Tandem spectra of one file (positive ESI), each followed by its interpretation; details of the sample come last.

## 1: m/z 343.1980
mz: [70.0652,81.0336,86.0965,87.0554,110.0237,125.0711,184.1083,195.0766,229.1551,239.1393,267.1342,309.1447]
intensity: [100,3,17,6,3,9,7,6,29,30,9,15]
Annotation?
Tentatively Asn-Pro-Ile, CCC(C)C(NC(=O)C1CCCN1C(=O)C(N)CC(N)=O)C(=O)O or a related isomer (C15H26N4O5, [M+H]+). It comes off at 2.4 min.
Ranked candidates for C15H26N4O5 [M+H]+: Asn-Pro-Ile, CCC(C)C(NC(=O)C1CCCN1C(=O)C(N)CC(N)=O)C(=O)O (0.14) | Asn-Pro-Leu, CC(C)CC(NC(=O)C1CCCN1C(=O)C(N)CC(N)=O)C(=O)O (0.08) | not listed (0.78)
Peak formulas, by exact mass: 70.0652 C4H8N+ | 86.0965 C5H12N+ | 87.0554 C3H7N2O+ | 125.0711 C6H9N2O+ | 184.1083 C8H14N3O2+ | 195.0766 C9H11N2O3+ | 229.1551 C11H21N2O3+ | 239.1393 C12H19N2O3+ | 267.1342 C13H19N2O4+ loss of C2H8N2O

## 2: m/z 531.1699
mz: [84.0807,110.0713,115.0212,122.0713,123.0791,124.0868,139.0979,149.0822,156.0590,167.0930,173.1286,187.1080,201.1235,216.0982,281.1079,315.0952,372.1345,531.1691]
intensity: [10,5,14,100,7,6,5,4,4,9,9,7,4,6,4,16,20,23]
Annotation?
Fragments with one fitting formula: 173.1286 C8H17N2O2+, 167.0930 C7H11N4O+, 139.0979 C6H11N4+, 124.0868 C6H10N3+, 122.0713 C6H8N3+, 110.0713 C5H8N3+, 84.0807 C5H10N+. No formula scored well. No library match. It comes off at 1.8 min.

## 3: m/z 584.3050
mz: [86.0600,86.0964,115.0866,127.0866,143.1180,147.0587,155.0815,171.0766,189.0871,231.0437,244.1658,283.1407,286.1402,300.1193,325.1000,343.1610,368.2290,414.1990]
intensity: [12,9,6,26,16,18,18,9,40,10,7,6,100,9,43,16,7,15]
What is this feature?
Ion formula probably C25H42N7O9+. It comes off at 2.3 min.
Peak formulas, by exact mass: 86.0600 C4H8NO+ | 86.0964 C5H12N+ | 115.0866 C5H11N2O+ | 127.0866 C6H11N2O+ | 143.1180 C7H15N2O+ | 155.0815 C7H11N2O2+ | 171.0766 C7H11N2O3+ | 189.0871 C7H13N2O4+ | 244.1658 C11H22N3O3+ | 283.1407 C12H19N4O4+ | 300.1193 C12H18N3O6+ | 325.1000 C9H17N4O9+ | 343.1610 C14H23N4O6+ | 414.1990 C17H28N5O7+

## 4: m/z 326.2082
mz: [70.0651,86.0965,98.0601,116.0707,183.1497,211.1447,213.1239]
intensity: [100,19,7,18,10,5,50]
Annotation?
Tentatively Ile-Pro-Pro, CCC(C)C(N)C(=O)N1CCCC1C(=O)N1CCCC1C(=O)O or a related isomer (C16H27N3O4, [M+H]+). Class: Polypeptides. It comes off at 2.0 min.
Ranked candidates for C16H27N3O4 [M+H]+: Ile-Pro-Pro, CCC(C)C(N)C(=O)N1CCCC1C(=O)N1CCCC1C(=O)O (0.57) | Leu-Pro-Pro, CC(C)CC(N)C(=O)N1CCCC1C(=O)N1CCCC1C(=O)O (0.13) | not listed (0.30)
Peak formulas, by exact mass: 70.0651 C4H8N+ | 86.0965 C5H12N+ | 98.0601 C5H8NO+ | 116.0707 C5H10NO2+ | 183.1497 C10H19N2O+ | 211.1447 C11H19N2O2+ | 213.1239 C10H17N2O3+

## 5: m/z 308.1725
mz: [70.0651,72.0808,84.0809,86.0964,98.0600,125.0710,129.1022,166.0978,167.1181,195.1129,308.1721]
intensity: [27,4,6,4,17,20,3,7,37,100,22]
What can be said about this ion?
C14H22N5O3+; most likely C14H21N5O3 as [M+H]+. No structure assigned. It comes off at 1.6 min.
Peak formulas, by exact mass: 70.0651 C4H8N+ | 72.0808 C4H10N+ | 84.0809 C5H10N+ | 86.0964 C5H12N+ | 98.0600 C5H8NO+ | 125.0710 C6H9N2O+ | 166.0978 C8H12N3O+ | 167.1181 C9H15N2O+ | 195.1129 C10H15N2O2+ | 308.1721 C14H22N5O3+ precursor

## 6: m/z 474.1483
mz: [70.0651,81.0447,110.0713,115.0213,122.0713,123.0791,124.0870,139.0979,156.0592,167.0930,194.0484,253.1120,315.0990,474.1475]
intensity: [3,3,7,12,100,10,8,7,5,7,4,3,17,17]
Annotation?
Fragments with one fitting formula: 167.0930 C7H11N4O+, 139.0979 C6H11N4+, 124.0870 C6H10N3+, 122.0713 C6H8N3+, 110.0713 C5H8N3+. Ranked ion formulas (unconfirmed): C21H25ClN7O2S+ 0.22. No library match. It comes off at 2.0 min.

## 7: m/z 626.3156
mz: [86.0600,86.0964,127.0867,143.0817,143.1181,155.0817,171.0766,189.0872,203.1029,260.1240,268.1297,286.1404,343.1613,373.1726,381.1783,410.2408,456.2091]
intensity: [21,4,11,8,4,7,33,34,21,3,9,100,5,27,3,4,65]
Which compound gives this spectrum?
C27H44N7O10+; most likely C27H43N7O10 as [M+H]+. No structure assigned. It comes off at 2.4 min.
Peak formulas, by exact mass: 86.0600 C4H8NO+ | 127.0867 C6H11N2O+ | 143.0817 C6H11N2O2+ | 143.1181 C7H15N2O+ | 155.0817 C7H11N2O2+ | 171.0766 C7H11N2O3+ | 189.0872 C7H13N2O4+ | 203.1029 C8H15N2O4+ | 343.1613 C14H23N4O6+ | 373.1726 C15H25N4O7+ | 456.2091 C19H30N5O8+

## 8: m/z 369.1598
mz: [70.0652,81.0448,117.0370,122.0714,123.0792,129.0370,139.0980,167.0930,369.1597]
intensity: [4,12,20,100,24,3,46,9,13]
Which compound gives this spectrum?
Fragments with one fitting formula: 167.0930 C7H11N4O+, 139.0980 C6H11N4+, 122.0714 C6H8N3+, 81.0448 C4H5N2+. Ranked ion formulas (unconfirmed): C16H25N4O4S+ 0.41. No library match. It comes off at 1.6 min.

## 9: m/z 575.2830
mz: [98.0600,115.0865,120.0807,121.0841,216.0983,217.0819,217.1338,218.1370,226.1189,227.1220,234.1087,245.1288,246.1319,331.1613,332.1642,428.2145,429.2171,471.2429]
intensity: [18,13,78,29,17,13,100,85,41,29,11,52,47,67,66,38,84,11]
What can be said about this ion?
[M+H]+ of C27H38N6O8; probably NC(=O)CCC(NC(=O)C1CCCN1C(=O)C1CCCN1C(=O)C(N)Cc1ccccc1)C(=O)NC(CO)C(=O)O or a near isomer. It comes off at 2.5 min.
Ranked candidates for C27H38N6O8 [M+H]+: NC(=O)CCC(NC(=O)C1CCCN1C(=O)C1CCCN1C(=O)C(N)Cc1ccccc1)C(=O)NC(CO)C(=O)O (0.72) | not listed (0.28)
Peak formulas, by exact mass: 98.0600 C5H8NO+ | 115.0865 C5H11N2O+ | 120.0807 C8H10N+ | 216.0983 C8H14N3O4+ | 217.0819 C8H13N2O5+ | 217.1338 C13H17N2O+ | 226.1189 C10H16N3O3+ | 234.1087 C8H16N3O5+ | 245.1288 C14H17N2O2+ | 331.1613 C13H23N4O6+ | 332.1642 C22H22NO2+ | 428.2145 C18H30N5O7+ | 429.2171 C25H27N5O2+•

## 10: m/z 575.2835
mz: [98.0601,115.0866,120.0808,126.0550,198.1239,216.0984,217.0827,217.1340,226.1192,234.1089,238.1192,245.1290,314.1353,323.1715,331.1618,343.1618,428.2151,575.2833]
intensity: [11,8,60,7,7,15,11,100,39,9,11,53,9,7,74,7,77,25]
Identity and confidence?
[M+H]+ of C27H38N6O8; probably NC(=O)CCC(NC(=O)C1CCCN1C(=O)C1CCCN1C(=O)C(N)Cc1ccccc1)C(=O)NC(CO)C(=O)O or a near isomer. It comes off at 2.6 min.
Ranked candidates for C27H38N6O8 [M+H]+: NC(=O)CCC(NC(=O)C1CCCN1C(=O)C1CCCN1C(=O)C(N)Cc1ccccc1)C(=O)NC(CO)C(=O)O (0.78) | not listed (0.22)
Peak formulas, by exact mass: 98.0601 C5H8NO+ | 115.0866 C5H11N2O+ | 120.0808 C8H10N+ | 126.0550 C6H8NO2+ | 198.1239 C9H16N3O2+ | 216.0984 C8H14N3O4+ | 217.1340 C13H17N2O+ | 226.1192 C10H16N3O3+ | 234.1089 C8H16N3O5+ | 238.1192 C11H16N3O3+ | 245.1290 C14H17N2O2+ | 314.1353 C13H20N3O6+ | 323.1715 C15H23N4O4+ | 331.1618 C13H23N4O6+ | 343.1618 C14H23N4O6+ | 428.2151 C18H30N5O7+ | 575.2833 C27H39N6O8+ precursor

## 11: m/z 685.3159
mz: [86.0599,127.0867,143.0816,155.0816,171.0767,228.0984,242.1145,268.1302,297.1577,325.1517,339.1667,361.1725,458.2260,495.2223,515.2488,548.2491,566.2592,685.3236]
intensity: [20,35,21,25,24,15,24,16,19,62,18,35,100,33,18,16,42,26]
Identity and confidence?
Fragments with one fitting formula: 171.0767 C7H11N2O3+, 155.0816 C7H11N2O2+, 143.0816 C6H11N2O2+, 127.0867 C6H11N2O+, 86.0599 C4H8NO+. No formula scored well. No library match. It comes off at 1.6 min.

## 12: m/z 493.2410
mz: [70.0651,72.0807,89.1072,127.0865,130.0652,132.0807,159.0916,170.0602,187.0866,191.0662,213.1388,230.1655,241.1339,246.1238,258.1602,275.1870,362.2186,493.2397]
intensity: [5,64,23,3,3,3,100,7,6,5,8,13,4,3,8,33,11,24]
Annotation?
C20H34N6NaO7+; most likely C20H34N6O7 as [M+Na]+. No structure assigned. This ion alone may not settle the call. It comes off at 2.0 min.
Peak formulas, by exact mass: 70.0651 C4H8N+ | 72.0807 C4H10N+ | 89.1072 C4H13N2+ | 159.0916 C10H11N2+ | 170.0602 C11H8NO+ | 187.0866 C11H11N2O+ | 191.0662 C6H11N2O5+ | 213.1388 C14H17N2+ | 230.1655 C14H20N3+ | 258.1602 C15H20N3O+ | 275.1870 C15H23N4O+ | 493.2397 C20H34N6NaO7+ precursor

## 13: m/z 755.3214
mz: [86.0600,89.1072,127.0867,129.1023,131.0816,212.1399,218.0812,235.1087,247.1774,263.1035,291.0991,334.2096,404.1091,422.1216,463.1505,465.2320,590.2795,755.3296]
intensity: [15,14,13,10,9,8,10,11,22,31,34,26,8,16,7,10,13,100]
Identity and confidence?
Fragments with one fitting formula: 131.0816 C5H11N2O2+, 129.1023 C6H13N2O+, 127.0867 C6H11N2O+, 89.1072 C4H13N2+, 86.0600 C4H8NO+. No formula scored well. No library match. It comes off at 2.0 min.

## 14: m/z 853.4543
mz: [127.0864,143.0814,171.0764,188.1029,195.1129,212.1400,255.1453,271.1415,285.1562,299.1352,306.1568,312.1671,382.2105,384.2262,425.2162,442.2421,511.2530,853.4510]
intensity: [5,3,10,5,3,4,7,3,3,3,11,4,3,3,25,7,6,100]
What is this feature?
Fragments with one fitting formula: 171.0764 C7H11N2O3+, 143.0814 C6H11N2O2+, 127.0864 C6H11N2O+. No formula scored well. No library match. It comes off at 2.4 min.

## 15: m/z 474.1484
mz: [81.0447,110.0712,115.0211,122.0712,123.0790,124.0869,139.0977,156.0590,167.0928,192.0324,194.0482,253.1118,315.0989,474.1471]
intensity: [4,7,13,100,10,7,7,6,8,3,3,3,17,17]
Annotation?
Fragments with one fitting formula: 167.0928 C7H11N4O+, 139.0977 C6H11N4+, 124.0869 C6H10N3+, 122.0712 C6H8N3+, 110.0712 C5H8N3+. Ranked ion formulas (unconfirmed): C21H25ClN7O2S+ 0.28. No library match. It comes off at 1.9 min.

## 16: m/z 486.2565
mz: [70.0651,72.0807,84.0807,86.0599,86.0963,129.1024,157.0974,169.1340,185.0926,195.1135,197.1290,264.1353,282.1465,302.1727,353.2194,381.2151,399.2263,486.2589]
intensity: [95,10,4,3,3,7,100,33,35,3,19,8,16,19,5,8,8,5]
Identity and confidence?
C21H36N5O8+; most likely C21H35N5O8 as [M+H]+. No structure assigned. A better scan would help confirm this. It comes off at 1.9 min.
Peak formulas, by exact mass: 70.0651 C4H8N+ | 72.0807 C4H10N+ | 129.1024 C6H13N2O+ | 157.0974 C7H13N2O2+ | 169.1340 C9H17N2O+ | 185.0926 C8H13N2O3+ | 197.1290 C10H17N2O2+ | 282.1465 C15H22O5+• | 486.2589 C21H36N5O8+ precursor

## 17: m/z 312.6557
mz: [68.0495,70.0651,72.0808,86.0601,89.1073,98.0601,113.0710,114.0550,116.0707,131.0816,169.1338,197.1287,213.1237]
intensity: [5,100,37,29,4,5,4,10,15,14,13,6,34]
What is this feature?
Fragments with one fitting formula: 98.0601 C5H8NO+, 86.0601 C4H8NO+, 72.0808 C4H10N+, 70.0651 C4H8N+. Possible markers: 70.0651 (proline immonium). No formula scored well. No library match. It comes off at 1.6 min.

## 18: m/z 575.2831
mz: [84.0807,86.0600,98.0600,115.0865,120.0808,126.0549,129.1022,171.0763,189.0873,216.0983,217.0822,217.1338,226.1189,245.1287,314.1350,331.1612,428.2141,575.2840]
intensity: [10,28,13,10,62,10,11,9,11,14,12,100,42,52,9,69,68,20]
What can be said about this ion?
[M+H]+ of C27H38N6O8; probably NC(=O)CCC(NC(=O)C1CCCN1C(=O)C1CCCN1C(=O)C(N)Cc1ccccc1)C(=O)NC(CO)C(=O)O or a near isomer. It comes off at 2.3 min.
Ranked candidates for C27H38N6O8 [M+H]+: NC(=O)CCC(NC(=O)C1CCCN1C(=O)C1CCCN1C(=O)C(N)Cc1ccccc1)C(=O)NC(CO)C(=O)O (0.76) | not listed (0.24)
Peak formulas, by exact mass: 84.0807 C5H10N+ | 86.0600 C4H8NO+ | 98.0600 C5H8NO+ | 115.0865 C5H11N2O+ | 120.0808 C8H10N+ | 126.0549 C6H8NO2+ | 129.1022 C6H13N2O+ | 171.0763 C7H11N2O3+ | 189.0873 C7H13N2O4+ | 216.0983 C8H14N3O4+ | 217.0822 C8H13N2O5+ | 217.1338 C13H17N2O+ | 226.1189 C10H16N3O3+ | 245.1287 C14H17N2O2+ | 314.1350 C13H20N3O6+ | 331.1612 C13H23N4O6+ | 428.2141 C18H30N5O7+ | 575.2840 C27H39N6O8+ precursor

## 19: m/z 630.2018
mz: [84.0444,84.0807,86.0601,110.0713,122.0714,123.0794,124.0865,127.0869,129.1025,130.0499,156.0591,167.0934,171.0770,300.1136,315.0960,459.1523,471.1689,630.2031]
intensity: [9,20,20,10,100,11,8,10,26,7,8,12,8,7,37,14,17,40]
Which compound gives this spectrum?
Fragments with one fitting formula: 171.0770 C7H11N2O3+, 130.0499 C5H8NO3+, 129.1025 C6H13N2O+, 127.0869 C6H11N2O+, 124.0865 C6H10N3+, 122.0714 C6H8N3+, 110.0713 C5H8N3+, 86.0601 C4H8NO+, 84.0807 C5H10N+, 84.0444 C4H6NO+. Possible markers: 84.0807 (lysine or pipecolate immonium). No formula scored well. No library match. It comes off at 2.0 min.

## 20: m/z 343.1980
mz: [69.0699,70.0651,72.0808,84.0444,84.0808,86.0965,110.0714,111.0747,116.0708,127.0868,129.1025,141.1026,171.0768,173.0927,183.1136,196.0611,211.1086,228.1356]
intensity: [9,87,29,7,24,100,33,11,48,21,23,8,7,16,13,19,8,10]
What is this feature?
Tentatively Leu-Asn-Pro, CC(C)CC(N)C(=O)NC(CC(N)=O)C(=O)N1CCCC1C(=O)O or a related isomer (C15H26N4O5, [M+H]+). It comes off at 2.0 min.
Ranked candidates for C15H26N4O5 [M+H]+: Leu-Asn-Pro, CC(C)CC(N)C(=O)NC(CC(N)=O)C(=O)N1CCCC1C(=O)O (0.38) | Ile-Asn-Pro, CCC(C)C(N)C(=O)NC(CC(N)=O)C(=O)N1CCCC1C(=O)O (0.07) | not listed (0.55)
Peak formulas, by exact mass: 69.0699 C5H9+ | 70.0651 C4H8N+ | 72.0808 C4H10N+ | 84.0444 C4H6NO+ | 84.0808 C5H10N+ | 86.0965 C5H12N+ | 110.0714 C5H8N3+ | 116.0708 C5H10NO2+ | 127.0868 C6H11N2O+ | 129.1025 C6H13N2O+ | 141.1026 C7H13N2O+ | 171.0768 C7H11N2O3+ | 173.0927 C7H13N2O3+ | 183.1136 C9H15N2O2+ | 196.0611 C9H10NO4+ | 211.1086 C10H15N2O3+

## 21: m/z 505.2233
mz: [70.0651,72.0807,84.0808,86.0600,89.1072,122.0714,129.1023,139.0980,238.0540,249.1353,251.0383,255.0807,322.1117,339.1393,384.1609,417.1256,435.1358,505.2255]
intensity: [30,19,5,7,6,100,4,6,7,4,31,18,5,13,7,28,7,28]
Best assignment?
Fragments with one fitting formula: 139.0980 C6H11N4+, 122.0714 C6H8N3+, 89.1072 C4H13N2+, 86.0600 C4H8NO+, 72.0807 C4H10N+, 70.0651 C4H8N+. Possible markers: 70.0651 (proline immonium). Ranked ion formulas (unconfirmed): C23H33N6O5S+ 0.08. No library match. It comes off at 1.8 min.

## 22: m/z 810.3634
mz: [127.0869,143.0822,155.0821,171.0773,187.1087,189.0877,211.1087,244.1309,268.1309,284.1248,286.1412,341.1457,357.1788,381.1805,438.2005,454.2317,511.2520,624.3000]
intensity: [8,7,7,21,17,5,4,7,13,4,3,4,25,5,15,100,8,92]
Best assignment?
C34H52N9O14+; most likely C34H51N9O14 as [M+H]+. No structure assigned. It comes off at 2.1 min.
Ranked candidates for C34H51N9O14 [M+H]+: CC(NC(=O)C1CCCN1C(=O)CNC(=O)C1CC(O)CN1C(=O)C1CCCN1C(=O)CNC(=O)C1CC(O)CN1C(=O)C(CCC(=O)O)NC(=O)CN)C(=O)O (in silico) (0.14) | not listed (0.86)
Peak formulas, by exact mass: 127.0869 C6H11N2O+ | 143.0822 C6H11N2O2+ | 155.0821 C7H11N2O2+ | 171.0773 C7H11N2O3+ | 187.1087 C8H15N2O3+ | 244.1309 C11H14N7+ | 268.1309 C13H14N7+ | 357.1788 C16H21N8O2+ | 381.1805 C22H25N2O4+ | 438.2005 C20H24N9O3+ | 454.2317 C21H28N9O3+ | 511.2520 C22H35N6O8+

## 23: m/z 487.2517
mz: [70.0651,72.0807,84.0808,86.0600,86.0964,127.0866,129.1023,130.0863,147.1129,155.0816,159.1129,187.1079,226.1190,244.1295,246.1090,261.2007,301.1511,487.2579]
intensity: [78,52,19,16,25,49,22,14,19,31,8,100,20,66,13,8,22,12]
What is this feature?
Ion formula probably C20H35N6O8+. A better scan would help confirm this. It comes off at 2.1 min.
Peak formulas, by exact mass: 70.0651 C4H8N+ | 72.0807 C4H10N+ | 84.0808 C5H10N+ | 86.0600 C4H8NO+ | 86.0964 C5H12N+ | 127.0866 C6H11N2O+ | 129.1023 C6H13N2O+ | 130.0863 C6H12NO2+ | 147.1129 C6H15N2O2+ | 155.0816 C7H11N2O2+ | 159.1129 C7H15N2O2+ | 187.1079 C8H15N2O3+ | 226.1190 C10H16N3O3+ | 244.1295 C10H18N3O4+ | 246.1090 C9H16N3O5+ | 301.1511 C12H21N4O5+

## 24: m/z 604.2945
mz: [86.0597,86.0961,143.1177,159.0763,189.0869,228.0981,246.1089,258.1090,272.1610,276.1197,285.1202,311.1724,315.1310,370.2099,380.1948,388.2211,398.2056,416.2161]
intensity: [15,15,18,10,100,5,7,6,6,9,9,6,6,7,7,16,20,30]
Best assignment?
Fragments with one fitting formula: 159.0763 C6H11N2O3+, 143.1177 C7H15N2O+, 86.0961 C5H12N+, 86.0597 C4H8NO+. No formula scored well. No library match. It comes off at 1.9 min.

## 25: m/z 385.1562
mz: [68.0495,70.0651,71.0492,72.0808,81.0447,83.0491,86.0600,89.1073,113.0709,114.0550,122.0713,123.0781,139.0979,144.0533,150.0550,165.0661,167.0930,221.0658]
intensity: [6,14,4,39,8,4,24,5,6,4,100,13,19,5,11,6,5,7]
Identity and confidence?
Fragments with one fitting formula: 167.0930 C7H11N4O+, 139.0979 C6H11N4+, 122.0713 C6H8N3+, 113.0709 C5H9N2O+, 89.1073 C4H13N2+, 86.0600 C4H8NO+, 81.0447 C4H5N2+, 72.0808 C4H10N+, 70.0651 C4H8N+, 68.0495 C4H6N+. No formula scored well. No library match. It comes off at 1.6 min.

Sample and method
Sample origin: Burkholderia
MS platform: Orbitrap ID-X
Method: Orbitrap ID-X LC-MS/MS
Extract: XAD resin
Medium: M9
Project: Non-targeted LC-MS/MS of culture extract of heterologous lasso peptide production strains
